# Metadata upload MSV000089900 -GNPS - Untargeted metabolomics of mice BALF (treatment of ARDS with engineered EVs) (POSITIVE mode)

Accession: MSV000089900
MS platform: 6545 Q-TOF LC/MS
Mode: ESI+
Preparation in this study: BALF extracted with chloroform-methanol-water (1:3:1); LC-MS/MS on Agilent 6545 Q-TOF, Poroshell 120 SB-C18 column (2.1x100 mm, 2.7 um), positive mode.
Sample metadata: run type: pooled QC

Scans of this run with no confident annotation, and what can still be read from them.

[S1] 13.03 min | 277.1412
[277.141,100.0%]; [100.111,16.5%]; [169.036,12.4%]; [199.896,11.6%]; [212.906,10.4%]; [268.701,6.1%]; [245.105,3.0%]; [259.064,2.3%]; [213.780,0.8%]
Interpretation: The ion is C14H22NaO4+. Another ion of the same compound would help confirm this.

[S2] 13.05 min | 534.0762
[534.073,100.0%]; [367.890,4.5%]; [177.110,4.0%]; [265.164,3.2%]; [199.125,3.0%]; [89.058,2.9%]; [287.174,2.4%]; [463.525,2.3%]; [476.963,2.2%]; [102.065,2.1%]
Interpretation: Unassigned.

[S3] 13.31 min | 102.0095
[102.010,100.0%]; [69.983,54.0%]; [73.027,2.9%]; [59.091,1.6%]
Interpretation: Reads as inorganic or metal-containing ion. A better scan would help confirm this.

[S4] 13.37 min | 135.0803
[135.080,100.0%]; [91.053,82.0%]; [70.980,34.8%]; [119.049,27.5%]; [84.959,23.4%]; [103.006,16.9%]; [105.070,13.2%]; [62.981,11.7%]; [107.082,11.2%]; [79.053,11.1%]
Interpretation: Likely formula C9H10O ([M+H]+, ion C9H11O+).
Peak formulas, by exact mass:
- 135.080 C9H11O+ precursor
- 119.049 C8H7O+ loss of CH4
- 105.070 C8H9+ loss of CH2O
- 91.053 C7H7+ loss of C2H4O
- 79.053 C6H7+ loss of C3H4O

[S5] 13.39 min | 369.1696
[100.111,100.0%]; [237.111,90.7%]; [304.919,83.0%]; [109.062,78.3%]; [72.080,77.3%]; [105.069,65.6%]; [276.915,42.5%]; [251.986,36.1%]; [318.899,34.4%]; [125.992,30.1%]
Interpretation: Unassigned.

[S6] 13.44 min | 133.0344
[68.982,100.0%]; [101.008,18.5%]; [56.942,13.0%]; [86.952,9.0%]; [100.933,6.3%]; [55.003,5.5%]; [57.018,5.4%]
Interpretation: Likely magnesium adduct ion: MgC3H9O4+.

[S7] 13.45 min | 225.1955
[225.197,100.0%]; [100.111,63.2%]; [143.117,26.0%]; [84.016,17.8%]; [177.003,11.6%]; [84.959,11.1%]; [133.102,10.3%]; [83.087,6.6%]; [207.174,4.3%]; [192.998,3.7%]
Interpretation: Dicyclohexylurea, O=C(NC1CCCCC1)NC1CCCCC1; C13H24N2O, [M+H]+. No standard was run. Likely class: Organic carbonic acids and derivatives. A better scan would help confirm this.
Chance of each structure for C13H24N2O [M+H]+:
- Dicyclohexylurea, O=C(NC1CCCCC1)NC1CCCCC1 (0.91)
- not listed (0.09)
Peak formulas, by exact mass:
- 225.197 C13H25N2O+ precursor
- 143.117 C7H15N2O+ loss of C6H10
- 133.102 C10H13+ loss of C3H12N2O
- 100.111 C6H14N+

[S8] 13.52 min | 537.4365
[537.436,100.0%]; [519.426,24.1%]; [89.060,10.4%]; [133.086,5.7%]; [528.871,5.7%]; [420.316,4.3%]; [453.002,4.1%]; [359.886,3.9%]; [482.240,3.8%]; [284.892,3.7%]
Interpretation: Neutral losses: H2O to 519.426.

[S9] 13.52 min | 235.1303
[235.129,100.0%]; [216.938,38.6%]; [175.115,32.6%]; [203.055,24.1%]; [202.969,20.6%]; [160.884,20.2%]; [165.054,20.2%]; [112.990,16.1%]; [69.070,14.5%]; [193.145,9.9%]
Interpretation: Ion formula probably C12H20NaO3+. A better scan would help confirm this.

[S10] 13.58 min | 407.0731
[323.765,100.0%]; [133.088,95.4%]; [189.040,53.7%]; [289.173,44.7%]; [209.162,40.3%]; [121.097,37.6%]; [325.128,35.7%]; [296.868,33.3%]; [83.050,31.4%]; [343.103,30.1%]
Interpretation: No confident match or formula.

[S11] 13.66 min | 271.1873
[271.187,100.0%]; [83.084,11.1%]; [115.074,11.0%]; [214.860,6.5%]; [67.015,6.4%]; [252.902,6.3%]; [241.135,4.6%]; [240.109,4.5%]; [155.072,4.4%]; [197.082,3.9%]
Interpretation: No confident match or formula.

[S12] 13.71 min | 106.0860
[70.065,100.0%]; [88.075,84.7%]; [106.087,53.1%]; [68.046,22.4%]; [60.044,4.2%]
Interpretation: Likely Diethanolamine, OCCNCCO (C4H11NO2, [M+H]+). Likely class: Organonitrogen compounds.
Chance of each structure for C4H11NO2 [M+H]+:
- Diethanolamine, OCCNCCO (0.87)
- not listed (0.13)
Peak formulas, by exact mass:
- 106.087 C4H12NO2+ precursor
- 88.075 C4H10NO+ loss of H2O
- 70.065 C4H8N+ loss of 2 H2O
- 60.044 C2H6NO+ loss of C2H6O

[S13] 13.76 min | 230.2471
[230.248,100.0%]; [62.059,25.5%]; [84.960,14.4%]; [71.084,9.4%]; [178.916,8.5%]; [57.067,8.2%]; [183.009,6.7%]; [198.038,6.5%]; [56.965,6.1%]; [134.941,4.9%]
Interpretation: Ion formula probably C14H32NO+.

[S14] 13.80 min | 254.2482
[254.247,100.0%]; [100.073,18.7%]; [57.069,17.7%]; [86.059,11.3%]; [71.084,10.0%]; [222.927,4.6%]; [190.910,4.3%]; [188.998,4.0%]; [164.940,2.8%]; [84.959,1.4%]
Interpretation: Ion formula probably C16H32NO+. A better scan would help confirm this.
Peak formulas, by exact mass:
- 254.247 C16H32NO+ precursor
- 86.059 C4H8NO+
- 71.084 C5H11+
- 57.069 C4H9+

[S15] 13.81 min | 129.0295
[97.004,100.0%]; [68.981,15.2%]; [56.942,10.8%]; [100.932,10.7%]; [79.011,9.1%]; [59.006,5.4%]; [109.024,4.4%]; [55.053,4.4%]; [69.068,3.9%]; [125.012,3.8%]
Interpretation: Reads as inorganic or metal-containing ion. A better scan would help confirm this.

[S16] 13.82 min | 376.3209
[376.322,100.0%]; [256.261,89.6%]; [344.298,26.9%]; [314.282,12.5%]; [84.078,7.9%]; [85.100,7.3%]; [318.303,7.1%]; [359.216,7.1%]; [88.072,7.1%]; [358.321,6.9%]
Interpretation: Ion formula probably C24H42NO2+.
Peak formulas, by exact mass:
- 376.322 C24H42NO2+ precursor
- 314.282 C22H36N+ loss of C2H6O2
- 256.261 C16H34NO+
- 85.100 C6H13+

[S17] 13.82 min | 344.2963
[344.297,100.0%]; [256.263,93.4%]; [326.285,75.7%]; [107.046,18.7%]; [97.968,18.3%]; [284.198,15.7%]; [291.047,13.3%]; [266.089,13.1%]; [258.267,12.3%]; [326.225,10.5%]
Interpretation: Neutral losses: H2O to 326.285. Tentative formulas, best first: C23H38NO+ (score 0.74, explains 28%). Assuming C23H38NO+: main product ions: 326.285 C23H36N+, 256.263 C16H34NO+.

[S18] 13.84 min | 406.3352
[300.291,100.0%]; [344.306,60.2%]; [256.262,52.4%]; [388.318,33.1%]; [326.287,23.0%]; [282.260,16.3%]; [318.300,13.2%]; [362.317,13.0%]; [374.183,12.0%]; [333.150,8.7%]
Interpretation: Tentative formulas, best first: C25H44NO3+ (score 0.35, explains 59%).

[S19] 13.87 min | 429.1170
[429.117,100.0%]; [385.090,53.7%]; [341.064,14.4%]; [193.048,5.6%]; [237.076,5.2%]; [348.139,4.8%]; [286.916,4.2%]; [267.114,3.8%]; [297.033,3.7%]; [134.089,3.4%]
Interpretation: Tentatively O=C1OCCOCCOC(=O)c2ccc(cc2)C(=O)OCCOC(=O)c2ccc1cc2 or a related isomer (C22H20O9, [M+H]+). A better scan would help confirm this.
Chance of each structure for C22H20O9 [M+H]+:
- O=C1OCCOCCOC(=O)c2ccc(cc2)C(=O)OCCOC(=O)c2ccc1cc2 (0.29)
- O=C1OCCOCCOC(=O)c2cccc(c2)C(=O)OCCOC(=O)c2cccc1c2 (0.13)
- O=C1OCCOCCOC(=O)c2ccccc2C(=O)OCCOC(=O)c2ccccc21 (0.03)
- not listed (0.55)
Peak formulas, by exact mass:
- 429.117 C22H21O9+ precursor
- 385.090 C20H17O8+ loss of C2H4O
- 341.064 C18H13O7+ loss of C4H8O2
- 237.076 C12H13O5+
- 193.048 C10H9O4+

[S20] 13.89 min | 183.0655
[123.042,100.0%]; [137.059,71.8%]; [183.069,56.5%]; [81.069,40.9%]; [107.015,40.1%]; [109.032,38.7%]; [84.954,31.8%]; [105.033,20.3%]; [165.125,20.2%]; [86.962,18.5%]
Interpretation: Neutral losses: CH2O2 to 137.059.

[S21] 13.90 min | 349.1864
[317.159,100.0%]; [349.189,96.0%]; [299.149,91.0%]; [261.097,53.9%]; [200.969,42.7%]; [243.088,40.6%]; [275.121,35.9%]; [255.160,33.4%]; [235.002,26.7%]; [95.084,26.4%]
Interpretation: Neutral losses: CH4O to 317.159.

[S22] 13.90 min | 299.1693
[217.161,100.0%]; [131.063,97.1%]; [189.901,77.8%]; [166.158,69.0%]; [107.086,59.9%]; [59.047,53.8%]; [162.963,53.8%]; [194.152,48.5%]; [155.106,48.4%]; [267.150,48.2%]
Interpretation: Unknown.

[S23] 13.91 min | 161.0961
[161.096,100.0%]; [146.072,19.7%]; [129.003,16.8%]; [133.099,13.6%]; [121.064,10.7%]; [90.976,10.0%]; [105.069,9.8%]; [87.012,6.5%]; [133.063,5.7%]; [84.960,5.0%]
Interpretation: Likely formula C11H12O ([M+H]+, ion C11H13O+).

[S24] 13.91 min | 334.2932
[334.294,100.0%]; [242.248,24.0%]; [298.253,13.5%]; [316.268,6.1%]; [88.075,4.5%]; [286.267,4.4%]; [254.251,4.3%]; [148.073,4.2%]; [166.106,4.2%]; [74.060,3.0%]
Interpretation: Ion formula probably C18H40NO4+.
Peak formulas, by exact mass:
- 334.294 C18H40NO4+ precursor
- 242.248 C15H32NO+ loss of C3H8O3
- 166.106 C6H16NO4+
- 88.075 C4H10NO+
- 74.060 C3H8NO+

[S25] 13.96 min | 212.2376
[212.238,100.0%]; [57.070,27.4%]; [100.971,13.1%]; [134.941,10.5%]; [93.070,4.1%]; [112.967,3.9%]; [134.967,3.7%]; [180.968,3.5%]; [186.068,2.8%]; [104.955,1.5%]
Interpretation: Ion formula probably C14H30N+.

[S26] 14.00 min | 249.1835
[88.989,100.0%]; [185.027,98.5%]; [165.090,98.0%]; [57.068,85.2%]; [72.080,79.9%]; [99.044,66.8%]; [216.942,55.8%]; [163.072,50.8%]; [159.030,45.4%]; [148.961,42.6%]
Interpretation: No annotation.

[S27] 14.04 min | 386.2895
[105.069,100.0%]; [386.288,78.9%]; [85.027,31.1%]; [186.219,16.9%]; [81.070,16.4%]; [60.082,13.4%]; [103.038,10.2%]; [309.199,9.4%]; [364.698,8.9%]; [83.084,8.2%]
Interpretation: Tentative formulas, best first: C21H40NO5+ (score 0.47, explains 66%).

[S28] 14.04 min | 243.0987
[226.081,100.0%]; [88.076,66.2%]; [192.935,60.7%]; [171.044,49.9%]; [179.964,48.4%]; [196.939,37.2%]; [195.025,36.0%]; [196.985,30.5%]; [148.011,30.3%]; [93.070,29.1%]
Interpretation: Ion formula probably C13H16NaO3+. Another ion of the same compound would help confirm this. Much of the strong signal is not assigned to this ion.

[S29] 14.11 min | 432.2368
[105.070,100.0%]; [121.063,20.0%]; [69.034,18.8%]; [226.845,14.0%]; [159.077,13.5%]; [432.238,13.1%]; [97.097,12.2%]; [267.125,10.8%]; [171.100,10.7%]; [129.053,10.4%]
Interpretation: Not annotated.

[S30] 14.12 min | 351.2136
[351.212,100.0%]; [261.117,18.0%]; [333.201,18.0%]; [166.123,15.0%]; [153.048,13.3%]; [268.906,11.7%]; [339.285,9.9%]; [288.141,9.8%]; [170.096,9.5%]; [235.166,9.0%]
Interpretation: Neutral losses: H2O to 333.201.
